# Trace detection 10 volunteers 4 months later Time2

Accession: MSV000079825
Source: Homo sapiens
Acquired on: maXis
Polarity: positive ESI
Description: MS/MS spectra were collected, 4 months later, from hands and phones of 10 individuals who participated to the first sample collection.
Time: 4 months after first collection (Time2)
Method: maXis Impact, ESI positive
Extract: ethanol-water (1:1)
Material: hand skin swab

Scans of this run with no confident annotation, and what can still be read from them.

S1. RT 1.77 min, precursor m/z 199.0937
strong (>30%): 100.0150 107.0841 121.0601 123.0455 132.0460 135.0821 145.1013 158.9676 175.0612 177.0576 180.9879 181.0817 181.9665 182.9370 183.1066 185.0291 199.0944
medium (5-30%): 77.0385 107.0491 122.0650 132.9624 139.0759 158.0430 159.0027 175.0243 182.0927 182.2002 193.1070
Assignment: Ion formula probably C10H15O4+. A better scan would help confirm this. Some main peaks are unassigned, so the spectrum may be mixed.

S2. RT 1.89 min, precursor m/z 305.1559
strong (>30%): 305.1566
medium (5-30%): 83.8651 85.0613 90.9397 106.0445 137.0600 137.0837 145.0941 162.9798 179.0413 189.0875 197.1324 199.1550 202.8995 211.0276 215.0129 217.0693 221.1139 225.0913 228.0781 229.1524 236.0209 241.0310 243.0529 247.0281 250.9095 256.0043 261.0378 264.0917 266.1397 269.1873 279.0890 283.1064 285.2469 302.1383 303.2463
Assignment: Ion formula probably C12H26NaO7+. This ion alone may not settle the call. Some main peaks are unassigned, so the spectrum may be mixed.

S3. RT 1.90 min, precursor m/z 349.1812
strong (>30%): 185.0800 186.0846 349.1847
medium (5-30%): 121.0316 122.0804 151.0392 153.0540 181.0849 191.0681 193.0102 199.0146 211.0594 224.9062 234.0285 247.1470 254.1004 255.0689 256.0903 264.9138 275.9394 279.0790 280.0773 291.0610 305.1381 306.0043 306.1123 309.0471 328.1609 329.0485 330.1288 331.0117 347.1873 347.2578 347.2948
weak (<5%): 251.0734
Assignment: Ion formula probably C14H30NaO8+. This ion alone may not settle the call. Some main peaks are unassigned, so the spectrum may be mixed.

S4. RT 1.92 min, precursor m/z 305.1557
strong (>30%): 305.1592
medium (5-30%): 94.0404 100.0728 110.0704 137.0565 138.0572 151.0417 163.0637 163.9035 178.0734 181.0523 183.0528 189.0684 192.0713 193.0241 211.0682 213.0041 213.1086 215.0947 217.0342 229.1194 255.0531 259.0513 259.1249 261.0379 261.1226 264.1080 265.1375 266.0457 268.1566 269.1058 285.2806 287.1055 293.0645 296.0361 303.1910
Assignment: Ion formula probably C12H26NaO7+. This ion alone may not settle the call. Some main peaks are unassigned, so the spectrum may be mixed.

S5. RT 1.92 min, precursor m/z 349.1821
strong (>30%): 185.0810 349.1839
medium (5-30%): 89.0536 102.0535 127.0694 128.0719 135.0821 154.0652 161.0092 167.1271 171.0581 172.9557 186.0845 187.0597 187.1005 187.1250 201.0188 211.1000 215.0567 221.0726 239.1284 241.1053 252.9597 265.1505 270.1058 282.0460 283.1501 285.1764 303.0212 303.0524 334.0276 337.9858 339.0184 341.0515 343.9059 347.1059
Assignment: Ion formula probably C14H30NaO8+. This ion alone may not settle the call.

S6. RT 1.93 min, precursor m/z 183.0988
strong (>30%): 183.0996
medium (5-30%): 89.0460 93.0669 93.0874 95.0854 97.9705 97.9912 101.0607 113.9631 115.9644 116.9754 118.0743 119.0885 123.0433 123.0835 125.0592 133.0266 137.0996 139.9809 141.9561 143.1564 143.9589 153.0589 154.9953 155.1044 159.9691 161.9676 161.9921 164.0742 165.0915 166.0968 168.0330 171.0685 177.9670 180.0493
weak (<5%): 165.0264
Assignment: Ion formula probably C10H15O3+. A better scan would help confirm this.

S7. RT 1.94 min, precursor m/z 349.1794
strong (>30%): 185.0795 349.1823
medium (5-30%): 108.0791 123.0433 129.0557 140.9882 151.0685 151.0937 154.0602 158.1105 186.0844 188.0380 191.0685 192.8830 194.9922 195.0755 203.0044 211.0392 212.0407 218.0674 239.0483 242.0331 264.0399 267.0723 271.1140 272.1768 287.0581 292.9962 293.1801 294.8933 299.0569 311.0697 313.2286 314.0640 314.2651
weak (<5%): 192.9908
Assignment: Ion formula probably C14H30NaO8+. This ion alone may not settle the call.

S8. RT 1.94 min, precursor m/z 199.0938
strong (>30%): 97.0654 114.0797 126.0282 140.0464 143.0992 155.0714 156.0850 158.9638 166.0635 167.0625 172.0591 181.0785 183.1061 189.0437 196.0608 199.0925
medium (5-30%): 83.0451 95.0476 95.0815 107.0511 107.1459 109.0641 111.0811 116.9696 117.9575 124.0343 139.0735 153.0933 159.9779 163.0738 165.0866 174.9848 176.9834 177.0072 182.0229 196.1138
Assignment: Ion formula probably C10H15O4+. A better scan would help confirm this. Some main peaks are unassigned, so the spectrum may be mixed.

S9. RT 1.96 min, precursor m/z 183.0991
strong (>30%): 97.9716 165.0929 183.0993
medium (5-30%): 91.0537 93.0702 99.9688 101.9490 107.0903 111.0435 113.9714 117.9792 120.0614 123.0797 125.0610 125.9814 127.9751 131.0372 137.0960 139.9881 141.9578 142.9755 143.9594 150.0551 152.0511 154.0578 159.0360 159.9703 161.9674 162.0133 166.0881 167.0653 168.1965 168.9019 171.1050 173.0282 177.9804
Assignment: Ion formula probably C10H15O3+. A better scan would help confirm this. Some main peaks are unassigned, so the spectrum may be mixed.

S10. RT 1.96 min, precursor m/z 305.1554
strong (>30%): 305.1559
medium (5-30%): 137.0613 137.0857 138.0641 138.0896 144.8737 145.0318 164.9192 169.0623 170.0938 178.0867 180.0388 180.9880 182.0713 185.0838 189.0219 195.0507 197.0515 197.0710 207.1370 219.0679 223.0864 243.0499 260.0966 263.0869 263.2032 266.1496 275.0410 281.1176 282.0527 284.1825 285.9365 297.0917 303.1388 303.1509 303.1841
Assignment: Ion formula probably C12H26NaO7+. This ion alone may not settle the call.

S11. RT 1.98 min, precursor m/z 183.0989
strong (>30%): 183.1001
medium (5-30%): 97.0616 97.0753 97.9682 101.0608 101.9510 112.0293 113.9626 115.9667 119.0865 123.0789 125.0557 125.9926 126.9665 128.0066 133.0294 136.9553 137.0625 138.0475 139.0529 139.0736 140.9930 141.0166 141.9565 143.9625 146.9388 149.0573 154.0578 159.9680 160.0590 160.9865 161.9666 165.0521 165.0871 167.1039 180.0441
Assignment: The ion is C10H15O3+. A better scan would help confirm this. Some main peaks are unassigned, so the spectrum may be mixed.

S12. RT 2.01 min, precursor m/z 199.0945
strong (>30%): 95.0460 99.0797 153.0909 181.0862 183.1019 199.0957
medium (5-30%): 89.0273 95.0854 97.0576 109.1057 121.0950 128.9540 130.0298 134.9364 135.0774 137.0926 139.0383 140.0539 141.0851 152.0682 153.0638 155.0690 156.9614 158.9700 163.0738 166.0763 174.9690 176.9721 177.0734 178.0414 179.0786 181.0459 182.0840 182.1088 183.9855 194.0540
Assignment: Ion formula probably C10H15O4+. A better scan would help confirm this. Some main peaks are unassigned, so the spectrum may be mixed.

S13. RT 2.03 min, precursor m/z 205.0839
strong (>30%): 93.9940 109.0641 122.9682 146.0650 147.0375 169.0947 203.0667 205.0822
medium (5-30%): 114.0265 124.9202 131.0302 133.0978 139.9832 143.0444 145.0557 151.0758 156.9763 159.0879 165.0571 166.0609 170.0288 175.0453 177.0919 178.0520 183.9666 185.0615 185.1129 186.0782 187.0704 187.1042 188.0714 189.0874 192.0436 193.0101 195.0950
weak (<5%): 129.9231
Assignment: Ion formula probably C10H14NaO3+. This ion alone may not settle the call. Some main peaks are unassigned, so the spectrum may be mixed.

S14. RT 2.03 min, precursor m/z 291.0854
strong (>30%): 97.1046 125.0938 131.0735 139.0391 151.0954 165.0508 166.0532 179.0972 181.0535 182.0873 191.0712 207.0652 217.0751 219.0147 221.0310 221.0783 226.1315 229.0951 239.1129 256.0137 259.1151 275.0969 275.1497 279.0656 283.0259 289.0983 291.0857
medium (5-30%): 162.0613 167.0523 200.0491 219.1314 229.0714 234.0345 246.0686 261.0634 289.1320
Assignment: Ion formula probably C15H15O6+. A better scan would help confirm this. Some main peaks are unassigned, so the spectrum may be mixed.

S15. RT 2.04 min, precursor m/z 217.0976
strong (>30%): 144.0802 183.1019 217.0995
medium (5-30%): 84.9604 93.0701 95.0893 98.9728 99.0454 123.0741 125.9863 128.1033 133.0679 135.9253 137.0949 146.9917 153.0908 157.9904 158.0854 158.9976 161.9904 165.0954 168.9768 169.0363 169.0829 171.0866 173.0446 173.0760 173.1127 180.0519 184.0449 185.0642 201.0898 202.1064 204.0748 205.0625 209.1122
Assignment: Ion formula probably C12H13N2O2+. Some main peaks are unassigned, so the spectrum may be mixed.

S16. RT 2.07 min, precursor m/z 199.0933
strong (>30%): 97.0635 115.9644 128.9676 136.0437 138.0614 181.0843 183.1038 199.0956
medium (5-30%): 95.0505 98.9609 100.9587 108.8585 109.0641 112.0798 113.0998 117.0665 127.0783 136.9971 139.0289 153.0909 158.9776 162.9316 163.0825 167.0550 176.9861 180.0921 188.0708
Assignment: Ion formula probably C10H15O4+. A better scan would help confirm this. Some main peaks are unassigned, so the spectrum may be mixed.
